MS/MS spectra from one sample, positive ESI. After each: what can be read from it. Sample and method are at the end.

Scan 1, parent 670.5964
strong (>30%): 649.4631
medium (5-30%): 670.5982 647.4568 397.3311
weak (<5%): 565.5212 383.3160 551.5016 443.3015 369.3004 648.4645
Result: Best ion formula, uncertain: C40H80NO6+. Much of the strong signal is not assigned to this ion. RT 9.0 min.

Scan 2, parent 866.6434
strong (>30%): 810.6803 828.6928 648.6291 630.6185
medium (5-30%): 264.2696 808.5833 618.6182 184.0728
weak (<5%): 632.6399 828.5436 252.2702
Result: Probably HexCer 42:1;O3, C48H93NO9, as [M+K]+. This ion alone may not settle the call. Confidence 0.84. RT 8.3 min.
Peaks: 184.0728 = C7H15KNO2+; 264.2696 = C18H34N+; 618.6182 = C41H80NO2+; 630.6185 = C42H80NO2+; 648.6291 = C42H82NO3+; 810.6803 = C48H92NO8+ loss of HKO

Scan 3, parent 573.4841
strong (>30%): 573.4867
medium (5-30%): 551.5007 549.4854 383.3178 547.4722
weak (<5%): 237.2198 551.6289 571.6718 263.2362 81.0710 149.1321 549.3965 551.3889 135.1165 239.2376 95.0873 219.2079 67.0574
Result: Best ion formula, uncertain: C36H62N4Na+. RT 8.8 min.

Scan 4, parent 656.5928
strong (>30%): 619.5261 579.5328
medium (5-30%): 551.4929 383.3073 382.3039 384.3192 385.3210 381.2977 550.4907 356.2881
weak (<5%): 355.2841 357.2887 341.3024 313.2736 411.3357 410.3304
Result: Ion formula C41H79NNaO3+; adduct and structure open. This ion alone may not settle the call. Much of the strong signal is not assigned to this ion. RT 8.4 min.

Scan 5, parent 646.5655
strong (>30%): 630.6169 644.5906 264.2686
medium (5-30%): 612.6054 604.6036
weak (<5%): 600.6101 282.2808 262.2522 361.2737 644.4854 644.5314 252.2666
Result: Reads as inorganic or metal-containing ion. Confidence 0.80. RT 8.5 min.

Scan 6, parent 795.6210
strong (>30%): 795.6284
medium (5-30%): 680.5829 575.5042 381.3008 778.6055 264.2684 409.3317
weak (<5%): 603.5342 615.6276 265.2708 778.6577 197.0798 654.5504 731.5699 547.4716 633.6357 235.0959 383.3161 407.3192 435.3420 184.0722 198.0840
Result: Best ion formula, uncertain: C49H83N2O6+. This ion alone may not settle the call. Confidence 0.64. RT 8.4 min.
Peaks: 235.0959 = C13H15O4+; 264.2684 = C18H34N+; 381.3008 = C23H41O4+; 383.3161 = C23H43O4+; 409.3317 = C25H45O4+; 435.3420 = C22H47N2O6+; 575.5042 = C37H67O4+; 633.6357 = C46H81+; 680.5829 = C41H78NO6+; 731.5699 = C47H75N2O4+ loss of C2H8O2; 795.6284 = C49H83N2O6+ (precursor)

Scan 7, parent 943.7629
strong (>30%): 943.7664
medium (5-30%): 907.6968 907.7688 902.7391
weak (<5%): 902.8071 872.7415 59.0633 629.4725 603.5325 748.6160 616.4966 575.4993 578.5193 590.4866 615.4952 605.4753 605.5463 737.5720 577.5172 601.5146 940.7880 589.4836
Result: Best ion formula, uncertain: C57H103N2O8+. This ion alone may not settle the call. RT 8.7 min.

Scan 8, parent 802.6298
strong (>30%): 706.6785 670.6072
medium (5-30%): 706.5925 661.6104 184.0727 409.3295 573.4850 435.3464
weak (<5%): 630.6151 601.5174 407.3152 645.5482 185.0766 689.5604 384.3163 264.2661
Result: Best ion formula, uncertain: C45H89NO8P+. Likely class: Glycerophospholipids. Confidence 0.80. RT 8.5 min.
Peaks: 184.0727 = C5H15NO4P+; 435.3464 = C27H47O4+; 661.6104 = C43H81O4+; 706.5925 = C43H81NO4P+ loss of C2H8O4

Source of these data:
Species: Rattus norvegicus
Preparation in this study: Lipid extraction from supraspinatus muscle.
This injection: time: 60 days after surgery; health: rotator cuff tear; setting: left shoulder; material: supraspinatus muscle
Project: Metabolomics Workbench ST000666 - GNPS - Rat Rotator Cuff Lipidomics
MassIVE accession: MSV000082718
